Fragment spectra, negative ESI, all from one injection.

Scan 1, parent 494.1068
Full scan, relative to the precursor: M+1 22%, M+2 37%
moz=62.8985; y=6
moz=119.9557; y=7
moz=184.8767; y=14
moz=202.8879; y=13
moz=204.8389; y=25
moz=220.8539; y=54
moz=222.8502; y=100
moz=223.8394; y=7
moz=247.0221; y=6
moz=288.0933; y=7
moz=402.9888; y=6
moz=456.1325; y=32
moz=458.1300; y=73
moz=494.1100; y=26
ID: Likely inorganic or metal-containing ion. (p = 0.80). It comes off at 6.4 min.

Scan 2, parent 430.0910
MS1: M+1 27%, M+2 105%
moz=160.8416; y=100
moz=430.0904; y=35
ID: Likely inorganic or metal-containing ion. (p = 0.80). It comes off at 6.5 min.

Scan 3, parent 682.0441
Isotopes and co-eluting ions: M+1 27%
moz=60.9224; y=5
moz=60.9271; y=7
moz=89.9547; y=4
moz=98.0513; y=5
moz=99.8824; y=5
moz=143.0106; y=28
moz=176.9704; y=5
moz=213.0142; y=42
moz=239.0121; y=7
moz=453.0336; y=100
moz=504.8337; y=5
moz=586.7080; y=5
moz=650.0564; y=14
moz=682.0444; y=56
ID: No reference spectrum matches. No formula scored well. It comes off at 6.6 min.

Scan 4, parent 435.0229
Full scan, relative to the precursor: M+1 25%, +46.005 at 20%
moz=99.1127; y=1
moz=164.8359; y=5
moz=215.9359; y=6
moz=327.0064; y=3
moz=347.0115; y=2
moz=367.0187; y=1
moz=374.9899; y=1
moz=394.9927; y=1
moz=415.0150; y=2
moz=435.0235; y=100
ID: Likely inorganic or metal-containing ion. This scan alone may not settle the call. (p = 0.78). It comes off at 6.6 min.

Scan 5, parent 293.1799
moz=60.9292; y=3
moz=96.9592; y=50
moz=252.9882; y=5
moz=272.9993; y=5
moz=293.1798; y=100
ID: C14H29O4S-; most likely C14H30O4S as [M-H]-. No structure assigned. It comes off at 6.8 min.

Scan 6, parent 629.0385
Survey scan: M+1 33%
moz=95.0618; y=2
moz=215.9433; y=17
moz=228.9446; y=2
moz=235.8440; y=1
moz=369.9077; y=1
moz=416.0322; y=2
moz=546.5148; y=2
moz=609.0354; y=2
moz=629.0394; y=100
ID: Likely inorganic or metal-containing ion. (p = 0.65). It comes off at 6.8 min.

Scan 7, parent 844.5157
moz=60.9294; y=57
moz=78.9586; y=22; id=O3P-
moz=257.2262; y=37
moz=275.2024; y=100; id=C18H27O2-
moz=301.2188; y=78; id=C20H29O2-
moz=301.7077; y=56
moz=345.3766; y=23
moz=703.4519; y=29; id=C44H64O5P-
ID: Probably PC 38:9, C46H74NO8P, as [M+HCOO]-. This scan alone may not settle the call. (p = 0.74) The spectrum may be mixed. It comes off at 7.1 min.

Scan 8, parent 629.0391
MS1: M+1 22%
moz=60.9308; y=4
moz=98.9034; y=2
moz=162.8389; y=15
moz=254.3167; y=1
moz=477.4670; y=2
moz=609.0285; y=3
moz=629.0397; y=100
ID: Likely inorganic or metal-containing ion. (p = 0.80). It comes off at 7.2 min.

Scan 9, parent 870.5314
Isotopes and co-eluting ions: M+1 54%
moz=60.9276; y=33
moz=62.0061; y=13
moz=78.9577; y=17
moz=119.1127; y=13
moz=168.0431; y=13; id=C4H11NO4P-
moz=257.2280; y=26; id=C19H29-
moz=275.2024; y=34; id=C18H27O2-
moz=283.2386; y=18
moz=301.2184; y=100; id=C20H29O2-
moz=373.1936; y=17
moz=550.3012; y=15
moz=701.6204; y=33
ID: Tentatively the lipid PC 40:10 (C48H76NO8P, [M+HCOO]-). (p = 0.62). It comes off at 7.5 min.

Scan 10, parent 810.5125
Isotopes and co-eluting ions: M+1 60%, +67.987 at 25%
moz=59.0129; y=18
moz=60.9273; y=11
moz=60.9303; y=22
moz=78.9581; y=29
moz=98.0273; y=10
moz=168.0427; y=22; id=C8H8O4-•
moz=224.0713; y=16; id=C7H15NO5P-
moz=257.2300; y=32
moz=263.2028; y=13; id=C17H27O2-
moz=275.2023; y=77; id=C18H27O2-
moz=277.2196; y=16; id=C18H29O2-
moz=301.2179; y=100; id=C20H29O2-
moz=327.2337; y=20; id=C22H31O2-
moz=702.3827; y=21
ID: Best ion formula, uncertain: C47H73NO8P-. This ion alone may not settle the call. (p = 0.55). It comes off at 7.5 min.

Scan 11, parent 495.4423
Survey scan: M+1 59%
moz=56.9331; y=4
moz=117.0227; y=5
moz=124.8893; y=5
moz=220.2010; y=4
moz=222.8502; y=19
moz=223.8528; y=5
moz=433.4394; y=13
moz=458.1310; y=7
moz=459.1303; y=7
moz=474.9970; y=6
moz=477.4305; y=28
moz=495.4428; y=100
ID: Best ion formula, uncertain: C31H59O4-. This scan alone may not settle the call. It comes off at 7.6 min.

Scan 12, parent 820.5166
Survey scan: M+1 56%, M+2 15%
moz=60.9326; y=16
moz=78.9577; y=6
moz=96.0367; y=6
moz=150.8661; y=6
moz=215.0481; y=100; id=C9H12O4P-
moz=251.2027; y=10; id=C16H27O2-
moz=262.7622; y=7
moz=275.2021; y=37; id=C18H27O2-
moz=277.2181; y=47; id=C18H29O2-
moz=392.0355; y=6
moz=487.2600; y=6
moz=511.6647; y=6
moz=770.9124; y=6
ID: C45H75NO10P-; most likely C44H74NO8P as [M+HCOO]-. No structure assigned. This scan alone may not settle the call. (p = 0.77). It comes off at 7.6 min.

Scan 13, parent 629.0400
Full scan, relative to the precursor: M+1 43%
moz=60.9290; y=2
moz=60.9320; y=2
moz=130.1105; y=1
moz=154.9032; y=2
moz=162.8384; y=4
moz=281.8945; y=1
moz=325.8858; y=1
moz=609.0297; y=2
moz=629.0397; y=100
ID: Likely inorganic or metal-containing ion. (p = 0.65). It comes off at 7.6 min.

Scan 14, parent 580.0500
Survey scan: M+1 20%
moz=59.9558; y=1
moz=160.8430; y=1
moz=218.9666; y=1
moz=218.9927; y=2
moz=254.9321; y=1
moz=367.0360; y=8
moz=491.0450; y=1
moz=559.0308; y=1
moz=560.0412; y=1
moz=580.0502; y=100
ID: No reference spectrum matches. Ranked ion formulas (unconfirmed): C16H24NO18P2- (score 0.32, explains 66%). It comes off at 7.6 min.

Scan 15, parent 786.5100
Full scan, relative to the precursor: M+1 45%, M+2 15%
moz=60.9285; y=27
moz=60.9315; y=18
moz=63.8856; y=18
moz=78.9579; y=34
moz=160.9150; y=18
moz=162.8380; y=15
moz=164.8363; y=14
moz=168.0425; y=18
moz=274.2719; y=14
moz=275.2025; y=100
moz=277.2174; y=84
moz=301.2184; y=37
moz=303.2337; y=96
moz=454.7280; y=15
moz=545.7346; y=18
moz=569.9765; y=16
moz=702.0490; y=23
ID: Composition C45H73NO8P-; not identified further. This scan alone may not settle the call. It comes off at 7.7 min.

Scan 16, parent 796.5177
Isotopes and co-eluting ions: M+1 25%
moz=60.9296; y=40
moz=207.1208; y=22
moz=251.2025; y=79; id=C16H27O2-
moz=277.2180; y=100; id=C18H29O2-
moz=469.9809; y=18
moz=701.7496; y=38
ID: Best ion formula, uncertain: C43H75NO10P-. This scan alone may not settle the call. (p = 0.75). It comes off at 7.7 min.

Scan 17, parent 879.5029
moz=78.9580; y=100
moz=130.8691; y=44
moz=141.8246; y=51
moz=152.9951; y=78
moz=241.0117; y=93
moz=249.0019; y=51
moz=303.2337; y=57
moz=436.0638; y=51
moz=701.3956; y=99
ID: Best ion formula, uncertain: C47H76O13P-. It comes off at 7.7 min.

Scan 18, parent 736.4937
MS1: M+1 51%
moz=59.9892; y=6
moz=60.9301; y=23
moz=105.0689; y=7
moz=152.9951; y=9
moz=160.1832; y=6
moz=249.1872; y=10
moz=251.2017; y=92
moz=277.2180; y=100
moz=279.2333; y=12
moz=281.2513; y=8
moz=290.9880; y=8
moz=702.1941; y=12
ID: C41H71NO8P-; most likely C41H72NO8P as [M-H]-. No structure assigned. It comes off at 7.7 min.

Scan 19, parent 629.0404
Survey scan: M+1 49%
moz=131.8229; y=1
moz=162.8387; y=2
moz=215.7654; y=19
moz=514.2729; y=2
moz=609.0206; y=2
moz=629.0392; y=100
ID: Likely inorganic or metal-containing ion. (p = 0.65). It comes off at 7.8 min.

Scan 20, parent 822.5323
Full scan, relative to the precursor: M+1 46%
moz=218.9681; y=11
moz=218.9923; y=7; id=C3H8O9P-
moz=277.2178; y=100; id=C18H29O2-
moz=301.6967; y=5
ID: Tentatively the lipid PE 38:6 (C43H74NO8P, [M+CH3COO]-). This ion alone may not settle the call. (p = 0.53). It comes off at 7.8 min.

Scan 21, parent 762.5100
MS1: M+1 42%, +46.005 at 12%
moz=78.9580; y=4
moz=277.2178; y=100; id=C18H29O2-
ID: C43H73NO8P-; most likely C43H74NO8P as [M-H]-. No structure assigned. Class: Glycerophospholipids. (p = 0.86). It comes off at 7.9 min.
Possible structures for C43H74NO8P [M-H]- (probability): CCC=CCC=CCC=CCCCCCCCC(=O)OCC(COP(=O)(O)OCCN(C)C)OC(=O)CCCCC=CCC=CCC=CCCCCC, p=0.11; something else, p=0.89

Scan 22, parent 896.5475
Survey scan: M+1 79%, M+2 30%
moz=70.0243; y=20
moz=126.1004; y=18
moz=166.0739; y=20
moz=239.2475; y=19
moz=283.2440; y=23; id=C21H31-
moz=301.2179; y=100; id=C20H29O2-
moz=327.2329; y=51; id=C15H36O5P-
moz=386.2193; y=19; id=C19H32NO7-
moz=661.4017; y=25; id=C40H55NO7-•
ID: C51H79NO10P-; most likely C49H76NO8P as [M+CH3COO]-. No structure assigned. This scan alone may not settle the call. (p = 0.75). It comes off at 7.9 min.

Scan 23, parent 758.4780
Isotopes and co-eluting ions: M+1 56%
moz=59.0128; y=7
moz=78.9581; y=11
moz=140.0112; y=20; id=C6H4O4-•
moz=196.0384; y=7
moz=218.9995; y=19
moz=234.9857; y=5
moz=257.2289; y=14; id=C19H29-
moz=275.2025; y=11; id=C18H27O2-
moz=277.2174; y=100
moz=287.1344; y=4
moz=301.2170; y=64; id=C18H30NaO2-
moz=303.2332; y=9; id=C20H31O2-
moz=474.2690; y=7
moz=628.3029; y=5
moz=719.4808; y=5
moz=747.9186; y=5
ID: Best ion formula, uncertain: C41H70NNaO8P-. This ion alone may not settle the call. (p = 0.61). It comes off at 7.9 min.

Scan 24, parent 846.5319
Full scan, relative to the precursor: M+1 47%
moz=60.9307; y=30
moz=64.9086; y=14
moz=78.9581; y=21
moz=113.0155; y=14
moz=168.0429; y=19; id=C4H11NO4P-
moz=251.2031; y=18; id=C16H27O2-
moz=257.2282; y=21; id=C19H29-
moz=275.2017; y=24
moz=277.2185; y=100; id=C18H29O2-
moz=301.2186; y=93; id=C20H29O2-
moz=301.7092; y=23
moz=303.2332; y=43; id=C20H31O2-
moz=603.5893; y=12; id=C44H75-
moz=701.7264; y=17
moz=785.2797; y=13
ID: C47H77NO10P-; most likely C46H76NO8P as [M+HCOO]-. No structure assigned. (p = 0.88). It comes off at 8.0 min.

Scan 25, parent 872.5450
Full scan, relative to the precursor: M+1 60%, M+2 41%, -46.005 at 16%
moz=60.9336; y=17
moz=89.9000; y=6
moz=95.8961; y=6
moz=118.9856; y=6
moz=215.0437; y=100; id=C8H9NO6-•
moz=275.2042; y=8
moz=301.2190; y=17; id=C20H29O2-
moz=303.2350; y=19; id=C20H31O2-
moz=329.2506; y=17; id=C22H33O2-
moz=499.7594; y=6
moz=817.6953; y=7
ID: Best ion formula, uncertain: C49H79NO10P-. Class: Glycerophospholipids. (p = 0.80). It comes off at 8.0 min.

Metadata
Organism: Danio rerio
Acquired on: Thermo Q Exactive HF-X Orbitrap
Study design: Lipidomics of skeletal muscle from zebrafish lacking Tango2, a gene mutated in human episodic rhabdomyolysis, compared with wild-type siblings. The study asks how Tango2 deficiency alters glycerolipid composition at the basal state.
Sample: genotype: wild type; method: reversed phase C18, positive/negative switching, lipidomics; time: 4 weeks; material: muscle; chromatography: Reversed phase; ACQUITY UPLC BEH C18 (100 x 2.1mm,1.7um)
Data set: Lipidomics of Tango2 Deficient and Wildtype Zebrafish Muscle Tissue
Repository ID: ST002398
